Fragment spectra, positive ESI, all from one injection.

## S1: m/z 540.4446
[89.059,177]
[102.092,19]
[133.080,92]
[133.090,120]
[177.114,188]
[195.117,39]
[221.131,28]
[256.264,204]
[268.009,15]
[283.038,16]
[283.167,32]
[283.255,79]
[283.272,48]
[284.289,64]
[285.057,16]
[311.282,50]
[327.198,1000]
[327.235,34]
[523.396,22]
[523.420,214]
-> Tentative composition C28H62NO8+. This scan alone may not settle the call. Elutes at 34.1 min.

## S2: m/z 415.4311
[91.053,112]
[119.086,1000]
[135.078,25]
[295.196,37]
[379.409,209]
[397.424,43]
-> Tentative formulas, best first: C30H55+ 0.66. Assuming C30H55+: main product ions: 119.086 C9H11+, 91.053 C7H7+. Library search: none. Elutes at 34.3 min.

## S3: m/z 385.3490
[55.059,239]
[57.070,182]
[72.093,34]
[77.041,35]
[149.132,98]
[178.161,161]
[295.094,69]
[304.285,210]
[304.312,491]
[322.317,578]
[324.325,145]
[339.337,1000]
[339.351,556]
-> Tentative composition C23H46NO3+. The selected precursor is its M+1 isotope peak. Elutes at 34.4 min.

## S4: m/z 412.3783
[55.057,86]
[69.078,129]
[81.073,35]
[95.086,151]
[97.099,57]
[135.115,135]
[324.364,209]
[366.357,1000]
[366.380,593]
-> Tentative composition C25H50NO3+. This scan alone may not settle the call. Much of the strong signal is not assigned to this ion. Elutes at 35.6 min.

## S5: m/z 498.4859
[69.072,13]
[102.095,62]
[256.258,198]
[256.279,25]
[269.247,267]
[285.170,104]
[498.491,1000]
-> Tentative composition C31H64NO3+. This scan alone may not settle the call. Elutes at 34.1 min.

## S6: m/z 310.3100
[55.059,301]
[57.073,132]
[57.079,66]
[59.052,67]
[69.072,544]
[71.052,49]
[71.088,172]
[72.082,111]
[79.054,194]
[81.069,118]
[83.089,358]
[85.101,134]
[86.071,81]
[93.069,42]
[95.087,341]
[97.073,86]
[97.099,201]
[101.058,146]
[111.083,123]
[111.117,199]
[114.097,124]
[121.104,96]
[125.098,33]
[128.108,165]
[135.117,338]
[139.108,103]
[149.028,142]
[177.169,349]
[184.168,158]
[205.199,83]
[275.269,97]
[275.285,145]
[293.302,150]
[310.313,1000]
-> Ion formula C20H40NO+; adduct and structure open. Much of the strong signal is not assigned to this ion. Elutes at 35.0 min.

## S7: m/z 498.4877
[89.062,84]
[256.262,1000] "C16H34NO+"
[269.249,696] "C17H33O2+"
[274.273,296] "C16H36NO2+"
-> Ion C31H64NO3+, likely [M+H]+ of C31H63NO3; structure open. (p = 0.72). Elutes at 34.2 min.
Ranked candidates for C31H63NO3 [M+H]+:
- 2-[dodecyl(2-hydroxyethyl)amino]ethyl pentadecanoate, CCCCCCCCCCCCCCC(=O)OCCN(CCO)CCCCCCCCCCCC: 0.35
- other: 0.65

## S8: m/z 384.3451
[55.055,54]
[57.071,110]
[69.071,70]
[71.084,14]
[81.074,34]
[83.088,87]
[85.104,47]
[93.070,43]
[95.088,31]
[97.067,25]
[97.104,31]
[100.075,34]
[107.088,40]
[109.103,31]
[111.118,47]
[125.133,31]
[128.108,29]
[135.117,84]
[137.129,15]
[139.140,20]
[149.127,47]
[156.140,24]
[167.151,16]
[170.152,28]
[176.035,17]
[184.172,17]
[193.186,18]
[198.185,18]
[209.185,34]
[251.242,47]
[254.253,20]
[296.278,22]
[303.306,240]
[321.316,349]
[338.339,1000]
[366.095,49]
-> Tentative composition C23H46NO3+. This scan alone may not settle the call. Elutes at 34.4 min.

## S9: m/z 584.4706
[89.060,182] "C4H9O2+"
[133.084,196]
[177.104,25]
[177.111,166]
[283.170,47]
[371.209,142]
[371.229,663] "C16H35O9+"
[566.378,22]
[566.419,88]
[567.428,44]
[567.468,132]
[584.471,1000] "C30H66NO9+ precursor"
-> Tentative composition C30H66NO9+. This spectrum alone may not be enough to confirm it. (p = 0.65). Elutes at 34.0 min.
Ranked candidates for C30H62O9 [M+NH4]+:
- CCCCCCCCCCCCCCOCCOCCOCCOCCOCCOCCOCCOCCO: 0.37
- other: 0.63

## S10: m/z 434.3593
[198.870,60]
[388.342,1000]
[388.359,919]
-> Tentative composition C25H49NNaO3+. This ion alone may not settle the call. Elutes at 35.6 min.

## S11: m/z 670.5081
[89.062,59]
[269.244,21]
[283.265,1000] "C18H35O2+"
[397.293,100]
[425.315,104]
[523.449,144]
[653.447,64]
[653.472,64]
[653.497,129]
-> Tentatively CCCCCCCCCCCCCCCC(=O)OCCOCCOCCOCCOCCOCCOCCOCCOCCO or a related isomer (C34H68O11, [M+NH4]+). Likely class: Fatty Acyls. This scan alone may not settle the call. (p = 0.65). Elutes at 34.8 min.
Ranked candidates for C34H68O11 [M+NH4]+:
- CCCCCCCCCCCCCCCC(=O)OCCOCCOCCOCCOCCOCCOCCOCCOCCO: 0.65
- other: 0.35

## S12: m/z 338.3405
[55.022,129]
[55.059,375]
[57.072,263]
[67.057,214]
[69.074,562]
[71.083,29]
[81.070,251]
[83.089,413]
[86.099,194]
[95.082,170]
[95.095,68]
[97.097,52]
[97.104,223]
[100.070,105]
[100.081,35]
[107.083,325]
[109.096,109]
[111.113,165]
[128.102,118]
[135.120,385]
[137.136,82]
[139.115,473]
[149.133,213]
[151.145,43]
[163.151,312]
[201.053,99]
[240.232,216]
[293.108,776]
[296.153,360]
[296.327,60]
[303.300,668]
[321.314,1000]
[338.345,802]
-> Losses from the precursor: NH3 to 321.314. Small ions: 81.070 C6H9+. No confident formula. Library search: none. Elutes at 34.4 min.

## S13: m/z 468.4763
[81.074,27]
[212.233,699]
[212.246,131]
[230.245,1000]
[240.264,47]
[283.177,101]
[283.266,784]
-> Tentative composition C30H62NO2+. This scan alone may not settle the call. Elutes at 34.2 min.

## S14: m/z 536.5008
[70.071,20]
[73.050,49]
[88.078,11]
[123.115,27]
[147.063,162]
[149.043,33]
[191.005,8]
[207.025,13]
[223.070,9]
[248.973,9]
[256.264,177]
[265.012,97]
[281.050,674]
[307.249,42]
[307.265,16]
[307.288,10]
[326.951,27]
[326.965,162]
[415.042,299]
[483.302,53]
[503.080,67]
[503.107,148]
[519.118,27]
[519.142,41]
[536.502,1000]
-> Likely siloxane background ion. (p = 0.95). Elutes at 34.0 min.

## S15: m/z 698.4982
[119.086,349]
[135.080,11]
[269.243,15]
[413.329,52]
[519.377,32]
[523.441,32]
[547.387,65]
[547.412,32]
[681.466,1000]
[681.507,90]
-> Tentative composition C42H68NO7+. Elutes at 34.7 min.

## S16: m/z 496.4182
[89.060,235]
[133.086,344]
[177.110,288]
[177.128,43] "C12H17O+"
[239.146,34]
[282.281,18]
[283.175,1000] "C12H27O7+"
[479.378,71]
[479.408,214]
[496.425,218] "C26H58NO7+ precursor"
-> Tentative composition C26H58NO7+. (p = 0.67). Elutes at 34.1 min.
Ranked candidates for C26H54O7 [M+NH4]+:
- 3,6,9,12,15,18-Hexaoxadotriacontan-1-ol, CCCCCCCCCCCCCCOCCOCCOCCOCCOCCOCCO: 0.17
- CCCCCCCCCCCCC(C)OCCOCCOCCOCCOCCOCCO (in silico): 0.07
- other: 0.76

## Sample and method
Source given for the study: vinegar
Mass spectrometer: Agilent 5977B,  TripleTOF5600
Material: commercial vinegar
Data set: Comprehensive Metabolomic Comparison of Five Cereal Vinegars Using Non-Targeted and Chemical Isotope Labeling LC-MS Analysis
Tags: GC-MS, LC-MS
